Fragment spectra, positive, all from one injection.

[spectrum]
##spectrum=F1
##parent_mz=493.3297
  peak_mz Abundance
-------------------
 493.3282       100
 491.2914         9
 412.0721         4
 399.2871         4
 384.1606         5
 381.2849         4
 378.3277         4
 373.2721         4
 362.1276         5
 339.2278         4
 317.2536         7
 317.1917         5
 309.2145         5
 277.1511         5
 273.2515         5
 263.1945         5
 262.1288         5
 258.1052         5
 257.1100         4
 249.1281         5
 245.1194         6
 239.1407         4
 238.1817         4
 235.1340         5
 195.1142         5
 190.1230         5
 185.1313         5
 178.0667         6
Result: Ion formula probably C30H46NaO4+. A better scan would help confirm this. RT 401 s.

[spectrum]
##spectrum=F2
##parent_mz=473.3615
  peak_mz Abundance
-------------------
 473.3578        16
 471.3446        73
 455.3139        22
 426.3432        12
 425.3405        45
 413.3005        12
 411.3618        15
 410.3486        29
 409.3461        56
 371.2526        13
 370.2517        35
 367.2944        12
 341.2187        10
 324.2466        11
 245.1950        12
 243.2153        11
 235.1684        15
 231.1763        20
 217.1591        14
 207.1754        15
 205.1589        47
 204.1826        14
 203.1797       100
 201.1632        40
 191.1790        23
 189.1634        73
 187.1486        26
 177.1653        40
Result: Tentatively Maslinic acid, CC1(C)CCC2(C(=O)O)CCC3(C)C(=CCC4C5(C)CC(O)C(O)C(C)(C)C5CCC43C)C2C1 or a related isomer (C30H48O4, [M+H]+). Likely class: Prenol lipids. Estimated probability 0.53. RT 404 s.
Peak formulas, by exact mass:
  187.1486: C14H19+
  189.1634: C14H21+
  191.1790: C14H23+
  201.1632: C15H21+
  203.1797: C15H23+
  205.1589: C14H21O+
  217.1591: C15H21O+
  235.1684: C15H23O2+
  370.2517: C24H34O3+•
  409.3461: C29H45O+ loss of CH2O2 + H2O
  411.3618: C29H47O+ loss of CH2O3
  425.3405: C29H45O2+ loss of CH4O2
  473.3578: C30H49O4+ precursor

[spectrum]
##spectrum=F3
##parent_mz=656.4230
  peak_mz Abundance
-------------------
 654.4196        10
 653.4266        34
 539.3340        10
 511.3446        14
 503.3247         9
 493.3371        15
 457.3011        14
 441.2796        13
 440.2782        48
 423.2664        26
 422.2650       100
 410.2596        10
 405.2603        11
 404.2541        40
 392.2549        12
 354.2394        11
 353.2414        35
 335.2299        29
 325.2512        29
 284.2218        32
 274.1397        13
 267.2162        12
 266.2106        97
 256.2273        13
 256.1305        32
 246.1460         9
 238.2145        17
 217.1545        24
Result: Tentatively Stephensiolide G, CCCCCCCCCCCC(=O)NC1C(=O)NC(CO)C(=O)NC(CO)C(=O)NC(C(C)C)C(=O)NC(C(C)C)C(=O)OC1C or a related isomer (C32H57N5O9, [M+H]+). Likely class: Peptidomimetics. Estimated probability 0.50. RT 405 s.
Peak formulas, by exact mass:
  217.1545: C10H21N2O3+
  256.2273: C15H30NO2+
  266.2106: C16H28NO2+
  274.1397: C11H20N3O5+
  284.2218: C16H30NO3+
  325.2512: C23H33O+
  354.2394: C18H32N3O4+
  392.2549: C21H34N3O4+
  404.2541: C22H34N3O4+
  410.2596: C16H36N5O7+
  422.2650: C22H36N3O5+
  440.2782: C24H40O7+•
  457.3011: C22H41N4O6+ loss of C10H17NO3
  539.3340: C28H47N2O8+ loss of C4H11N3O
Candidates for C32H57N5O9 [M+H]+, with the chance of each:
  0.18 Stephensiolide G, CCCCCCCCCCCC(=O)NC1C(=O)NC(CO)C(=O)NC(CO)C(=O)NC(C(C)C)C(=O)NC(C(C)C)C(=O)OC1C
  0.82 not listed

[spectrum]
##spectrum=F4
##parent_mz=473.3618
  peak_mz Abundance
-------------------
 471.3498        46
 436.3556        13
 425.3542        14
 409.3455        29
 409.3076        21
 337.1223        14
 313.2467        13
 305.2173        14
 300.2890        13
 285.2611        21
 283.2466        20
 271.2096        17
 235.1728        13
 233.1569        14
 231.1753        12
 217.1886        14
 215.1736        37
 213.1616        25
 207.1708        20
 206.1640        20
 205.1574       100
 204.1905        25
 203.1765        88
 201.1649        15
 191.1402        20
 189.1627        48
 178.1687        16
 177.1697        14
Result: Composition C30H49O4+; not identified further. Some main peaks are unassigned, so the spectrum may be mixed. RT 407 s.

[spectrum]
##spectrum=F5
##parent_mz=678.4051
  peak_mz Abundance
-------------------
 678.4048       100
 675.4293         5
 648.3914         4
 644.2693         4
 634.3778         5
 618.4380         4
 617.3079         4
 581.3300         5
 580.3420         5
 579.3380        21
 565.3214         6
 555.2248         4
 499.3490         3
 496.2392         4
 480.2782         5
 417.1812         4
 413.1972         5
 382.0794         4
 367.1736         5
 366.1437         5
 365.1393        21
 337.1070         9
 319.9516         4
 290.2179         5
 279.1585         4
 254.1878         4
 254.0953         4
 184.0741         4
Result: Likely formula C32H57N5O9 ([M+Na]+, ion C32H57N5NaO9+). This ion alone may not settle the call. Estimated probability 0.90. RT 407 s.
Peak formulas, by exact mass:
  254.0953: C19H12N+
  254.1878: C16H25NNa+
  290.2179: C12H28N5O3+
  480.2782: C21H39N5NaO6+ loss of C11H18O3
  648.3914: C31H55N5NaO8+ loss of CH2O
  678.4048: C32H57N5NaO9+ precursor

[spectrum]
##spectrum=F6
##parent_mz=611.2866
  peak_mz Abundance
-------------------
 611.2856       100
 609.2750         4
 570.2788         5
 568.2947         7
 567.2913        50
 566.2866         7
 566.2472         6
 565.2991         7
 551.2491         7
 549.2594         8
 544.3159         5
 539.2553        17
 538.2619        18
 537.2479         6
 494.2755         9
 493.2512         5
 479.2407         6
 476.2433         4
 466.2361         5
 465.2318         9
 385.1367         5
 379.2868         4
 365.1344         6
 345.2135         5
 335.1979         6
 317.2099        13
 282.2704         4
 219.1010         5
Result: Ion formula probably C35H39N4O6+. A better scan would help confirm this. RT 410 s.

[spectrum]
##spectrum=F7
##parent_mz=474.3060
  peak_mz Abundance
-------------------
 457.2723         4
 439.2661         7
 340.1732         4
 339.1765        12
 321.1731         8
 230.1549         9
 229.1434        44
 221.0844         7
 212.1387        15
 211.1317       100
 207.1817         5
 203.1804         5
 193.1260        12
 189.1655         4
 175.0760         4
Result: Composition C24H44NO8+; not identified further. A better scan would help confirm this. Estimated probability 0.91. RT 410 s.
Peak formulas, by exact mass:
  175.0760: C11H11O2+
  211.1317: C12H19O3+
  229.1434: C12H21O4+

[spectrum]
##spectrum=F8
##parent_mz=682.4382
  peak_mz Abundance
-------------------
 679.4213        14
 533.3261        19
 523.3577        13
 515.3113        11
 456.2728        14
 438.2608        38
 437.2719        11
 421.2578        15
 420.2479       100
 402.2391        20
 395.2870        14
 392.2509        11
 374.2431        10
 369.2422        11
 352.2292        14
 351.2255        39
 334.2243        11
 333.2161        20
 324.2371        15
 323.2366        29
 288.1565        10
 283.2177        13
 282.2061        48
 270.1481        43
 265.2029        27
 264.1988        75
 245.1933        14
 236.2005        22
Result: Likely formula C34H59N5O9 ([M+H]+, ion C34H60N5O9+). Likely class: Peptidomimetics. A better scan would help confirm this. Estimated probability 0.93. RT 416 s.
Peak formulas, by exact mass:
  236.2005: C15H26NO+
  270.1481: C17H20NO2+
  282.2061: C16H28NO3+
  283.2177: C19H27N2+
  323.2366: C23H31O+
  324.2371: C15H34NO6+
  333.2161: C19H29N2O3+
  334.2243: C17H28N5O2+
  369.2422: C24H33O3+
  374.2431: C21H32N3O3+
  392.2509: C16H34N5O6+
  395.2870: C17H39N4O6+
  402.2391: C22H32N3O4+
  420.2479: C22H34N3O5+
  421.2578: C24H37O6+
  456.2728: C24H40O8+•
  523.3577: C25H51N2O9+ loss of C9H9N3
  533.3261: C32H43N3O4+•

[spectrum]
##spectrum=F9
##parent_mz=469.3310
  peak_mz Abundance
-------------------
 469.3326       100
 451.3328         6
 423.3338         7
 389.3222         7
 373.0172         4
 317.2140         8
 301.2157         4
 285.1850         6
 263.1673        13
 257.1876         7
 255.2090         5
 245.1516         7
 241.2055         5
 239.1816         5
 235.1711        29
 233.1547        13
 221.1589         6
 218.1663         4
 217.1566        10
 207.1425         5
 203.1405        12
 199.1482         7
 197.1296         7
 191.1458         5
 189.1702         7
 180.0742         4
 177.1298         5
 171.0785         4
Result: Composition C30H45O4+; not identified further. A better scan would help confirm this. RT 420 s.

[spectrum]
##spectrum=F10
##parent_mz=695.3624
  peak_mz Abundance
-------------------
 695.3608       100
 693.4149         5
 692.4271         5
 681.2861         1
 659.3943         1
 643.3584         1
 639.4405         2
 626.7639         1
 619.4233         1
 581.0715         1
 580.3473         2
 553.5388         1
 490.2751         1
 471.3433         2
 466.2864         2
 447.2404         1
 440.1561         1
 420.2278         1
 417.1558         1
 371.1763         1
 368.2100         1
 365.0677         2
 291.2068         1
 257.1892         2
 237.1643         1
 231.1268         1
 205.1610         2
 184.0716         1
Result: Ion formula probably C34H56NaO13+. This ion alone may not settle the call. RT 428 s.

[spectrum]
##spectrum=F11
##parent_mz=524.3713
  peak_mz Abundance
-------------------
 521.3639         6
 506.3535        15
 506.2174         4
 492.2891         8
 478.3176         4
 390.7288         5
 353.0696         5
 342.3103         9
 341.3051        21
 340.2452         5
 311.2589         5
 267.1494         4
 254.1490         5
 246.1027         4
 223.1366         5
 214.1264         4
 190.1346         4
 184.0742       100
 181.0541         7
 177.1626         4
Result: Composition C26H55NO7P+; not identified further. RT 429 s.

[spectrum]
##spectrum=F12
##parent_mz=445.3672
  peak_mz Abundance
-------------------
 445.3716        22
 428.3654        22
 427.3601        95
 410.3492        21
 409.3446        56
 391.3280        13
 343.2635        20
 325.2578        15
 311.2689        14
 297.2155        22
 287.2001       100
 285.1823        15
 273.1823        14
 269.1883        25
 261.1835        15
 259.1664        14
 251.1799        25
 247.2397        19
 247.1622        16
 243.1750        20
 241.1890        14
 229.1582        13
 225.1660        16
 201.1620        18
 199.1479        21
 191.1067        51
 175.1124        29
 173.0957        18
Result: Likely formula C29H48O3 ([M+H]+, ion C29H49O3+). RT 430 s.

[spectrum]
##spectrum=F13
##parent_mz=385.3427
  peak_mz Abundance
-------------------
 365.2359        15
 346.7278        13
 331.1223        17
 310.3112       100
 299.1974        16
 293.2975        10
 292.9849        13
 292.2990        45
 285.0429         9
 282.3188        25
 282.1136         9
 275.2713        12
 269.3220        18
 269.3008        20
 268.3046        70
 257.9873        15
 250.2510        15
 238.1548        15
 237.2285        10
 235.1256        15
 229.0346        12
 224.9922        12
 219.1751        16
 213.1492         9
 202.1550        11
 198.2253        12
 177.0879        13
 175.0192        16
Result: Ion formula probably C22H45N2O3+. Some main peaks are unassigned, so the spectrum may be mixed. RT 432 s.

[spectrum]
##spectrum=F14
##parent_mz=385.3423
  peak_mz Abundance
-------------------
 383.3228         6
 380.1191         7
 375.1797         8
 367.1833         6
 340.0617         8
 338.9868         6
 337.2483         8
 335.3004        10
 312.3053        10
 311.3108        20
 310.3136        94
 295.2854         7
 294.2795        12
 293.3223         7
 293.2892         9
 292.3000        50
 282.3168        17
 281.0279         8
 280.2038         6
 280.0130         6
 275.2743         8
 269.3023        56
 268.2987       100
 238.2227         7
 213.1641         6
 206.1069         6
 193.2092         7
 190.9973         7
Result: Ion formula probably C22H45N2O3+. A better scan would help confirm this. RT 433 s.

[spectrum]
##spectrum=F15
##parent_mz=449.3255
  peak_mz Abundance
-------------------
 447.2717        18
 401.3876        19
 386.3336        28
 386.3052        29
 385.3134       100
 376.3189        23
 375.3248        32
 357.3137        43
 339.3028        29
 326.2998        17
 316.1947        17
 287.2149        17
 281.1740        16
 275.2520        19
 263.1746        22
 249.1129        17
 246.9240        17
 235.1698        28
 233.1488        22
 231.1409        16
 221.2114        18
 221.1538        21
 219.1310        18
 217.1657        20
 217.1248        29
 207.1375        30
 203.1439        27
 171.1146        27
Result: Ion formula probably C27H45O5+. RT 444 s.

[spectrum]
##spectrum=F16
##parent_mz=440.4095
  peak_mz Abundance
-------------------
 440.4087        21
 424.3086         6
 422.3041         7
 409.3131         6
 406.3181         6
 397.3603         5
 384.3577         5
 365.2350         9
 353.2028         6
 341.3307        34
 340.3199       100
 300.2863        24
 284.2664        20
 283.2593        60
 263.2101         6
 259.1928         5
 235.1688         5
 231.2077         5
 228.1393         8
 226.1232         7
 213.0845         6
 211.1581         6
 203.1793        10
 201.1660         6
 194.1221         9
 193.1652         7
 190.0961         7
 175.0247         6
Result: Ion formula probably C27H54NO3+. RT 445 s.

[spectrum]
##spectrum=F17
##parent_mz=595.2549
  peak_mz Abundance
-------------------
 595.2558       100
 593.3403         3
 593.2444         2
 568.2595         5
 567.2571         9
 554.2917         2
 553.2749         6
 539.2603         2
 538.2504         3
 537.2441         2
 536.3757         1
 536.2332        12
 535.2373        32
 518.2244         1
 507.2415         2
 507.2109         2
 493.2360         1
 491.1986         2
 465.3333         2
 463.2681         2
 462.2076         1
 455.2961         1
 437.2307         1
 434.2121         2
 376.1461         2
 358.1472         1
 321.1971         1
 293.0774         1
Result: Ion formula probably C34H35N4O6+. RT 457 s.

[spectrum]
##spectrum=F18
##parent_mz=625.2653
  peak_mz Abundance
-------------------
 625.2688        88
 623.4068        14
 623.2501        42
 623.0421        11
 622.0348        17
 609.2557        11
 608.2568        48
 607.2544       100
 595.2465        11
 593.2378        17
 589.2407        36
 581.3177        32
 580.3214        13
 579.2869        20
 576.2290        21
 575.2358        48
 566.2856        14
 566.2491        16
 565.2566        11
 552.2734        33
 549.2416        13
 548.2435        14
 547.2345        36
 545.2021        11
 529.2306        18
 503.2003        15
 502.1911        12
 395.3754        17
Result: Ion formula probably C35H37N4O7+. RT 458 s.

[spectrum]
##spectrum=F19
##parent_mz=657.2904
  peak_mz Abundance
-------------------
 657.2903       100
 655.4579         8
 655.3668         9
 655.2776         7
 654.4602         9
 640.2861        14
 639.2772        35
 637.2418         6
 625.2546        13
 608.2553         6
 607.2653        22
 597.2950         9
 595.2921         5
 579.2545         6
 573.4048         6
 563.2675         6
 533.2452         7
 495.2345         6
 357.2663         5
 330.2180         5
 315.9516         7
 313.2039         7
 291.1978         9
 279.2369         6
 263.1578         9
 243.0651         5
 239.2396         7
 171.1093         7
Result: Ion formula probably C36H41N4O8+. RT 459 s.

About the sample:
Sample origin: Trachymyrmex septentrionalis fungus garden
Acquired on: maXis
Sample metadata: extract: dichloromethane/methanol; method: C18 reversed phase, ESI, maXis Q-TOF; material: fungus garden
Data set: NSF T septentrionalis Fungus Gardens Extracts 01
